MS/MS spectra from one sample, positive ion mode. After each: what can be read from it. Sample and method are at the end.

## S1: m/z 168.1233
very strong (50-100%) | 89.060 [C4H9O2+ from *CCOCCO]
strong (20-50%) | 151.097 [C6H15O4+]
medium (5-20%) | 144.998 133.086 130.982 126.055 107.070 [C4H11O3+ from *OCCOCCO]
weak (0-5%) | 150.091 150.055 140.071 136.076
[M+NH4]+ of C6H14O4, probably Triethylene glycol, OCCOCCOCCO. Class: Organooxygen compounds. It comes off at 1.0 min.
Ranked candidates for C6H14O4 [M+NH4]+: Triethylene glycol, OCCOCCOCCO (81%) | not listed (19%)

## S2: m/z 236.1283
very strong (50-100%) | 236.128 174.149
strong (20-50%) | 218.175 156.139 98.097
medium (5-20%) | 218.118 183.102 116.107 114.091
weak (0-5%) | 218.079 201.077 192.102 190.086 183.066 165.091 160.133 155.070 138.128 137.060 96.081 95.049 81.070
Ion C13H18NO3+, likely [M+H]+ of C13H17NO3; structure open. It comes off at 1.0 min.

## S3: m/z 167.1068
very strong (50-100%) | 167.106 [precursor] 149.096 149.071 125.071 109.065 [C7H9O+] 107.086 [C8H11+] 84.960
strong (20-50%) | 131.086 [C10H11+] 125.096 [C8H13O+] 125.060 [C7H9O2+] 121.101 93.070 [C7H9+] 79.054 [C6H7+]
medium (5-20%) | 149.060 139.087 121.065 [C8H9O+] 102.970 91.054 [C7H7+] 85.065 [C5H9O+] 84.045 83.061 81.070 [C6H9+]
Ion C10H15O2+, likely [M+H]+ of C10H14O2; structure open. It comes off at 1.0 min.

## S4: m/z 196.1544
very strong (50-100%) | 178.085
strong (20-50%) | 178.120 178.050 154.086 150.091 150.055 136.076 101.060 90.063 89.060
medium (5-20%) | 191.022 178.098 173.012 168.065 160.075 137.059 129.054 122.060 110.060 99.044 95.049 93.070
Ion formula probably C8H22NO4+. This scan alone may not settle the call. It comes off at 1.0 min.

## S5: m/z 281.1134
very strong (50-100%) | 281.115 [precursor]
strong (20-50%) | 263.103 [C13H15N2O4+]
medium (5-20%) | 264.083 263.138 237.123 [C12H17N2O3+] 235.111 234.986 219.179 187.018 175.152 174.149 172.097 [C8H14NO3+] 157.142 154.086 [C8H12NO2+] 116.071 [C5H10NO2+]
weak (0-5%) | 264.126 245.128 245.092 [C13H13N2O3+] 221.093 [C11H13N2O3+] 219.113 [C12H15N2O2+] 217.097 [C12H13N2O2+] 101.060 [C5H9O2+]
Ion formula probably C13H17N2O5+. It comes off at 1.1 min.

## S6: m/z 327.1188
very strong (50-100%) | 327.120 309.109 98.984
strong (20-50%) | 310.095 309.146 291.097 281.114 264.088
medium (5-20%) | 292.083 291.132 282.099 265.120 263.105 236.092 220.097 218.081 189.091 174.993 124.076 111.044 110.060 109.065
Ion formula C14H19N2O7+; adduct and structure open. It comes off at 1.1 min.

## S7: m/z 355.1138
very strong (50-100%) | 355.113 [precursor] 337.103 [C15H17N2O7+]
strong (20-50%) | 338.133 338.087 [C15H16NO8+] 337.141 320.080 319.093 [C15H15N2O6+] 309.108 [C14H17N2O6+] 292.082 [C14H14NO6+] 291.096
medium (5-20%) | 319.127 310.137 295.092 [C13H15N2O6+] 293.114 [C14H17N2O5+] 274.109 273.087 [C14H13N2O4+] 248.093 [C13H14NO4+] 247.108 [C13H15N2O3+] 206.081 [C11H12NO3+] 175.075 [C11H11O2+] 110.060 [C6H8NO+] 99.044 [C5H7O2+]
Ion C15H19N2O8+, likely [M+H]+ of C15H18N2O8; structure open. It comes off at 1.1 min.

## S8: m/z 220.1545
very strong (50-100%) | 185.081 167.070 139.075 [C8H11O2+]
strong (20-50%) | 125.060 [C7H9O2+] 116.107 [C6H14NO+] 111.044 [C6H7O2+] 98.096 [C6H12N+] 97.065 [C6H9O+]
medium (5-20%) | 203.090 203.056 202.122 202.106 149.059 128.071 127.039 121.065 [C8H9O+] 113.059 [C6H9O2+] 110.060 [C6H8NO+] 109.065 [C7H9O+] 99.044 [C5H7O2+] 95.049 [C6H7O+] 83.049 [C5H7O+]
Ion formula probably C10H22NO4+. It comes off at 1.1 min.

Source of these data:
Source given for the study: environmental samples
Instrument: Q Exactive
Preparation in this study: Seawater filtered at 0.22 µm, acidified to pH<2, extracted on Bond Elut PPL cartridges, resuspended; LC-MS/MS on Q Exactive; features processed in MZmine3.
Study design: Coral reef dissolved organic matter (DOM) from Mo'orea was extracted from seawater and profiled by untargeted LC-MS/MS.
Method: Q Exactive LC-MS/MS, PPL extract
Material: seawater DOM (PPL extract)
Setting: coral reef, Mo'orea
Data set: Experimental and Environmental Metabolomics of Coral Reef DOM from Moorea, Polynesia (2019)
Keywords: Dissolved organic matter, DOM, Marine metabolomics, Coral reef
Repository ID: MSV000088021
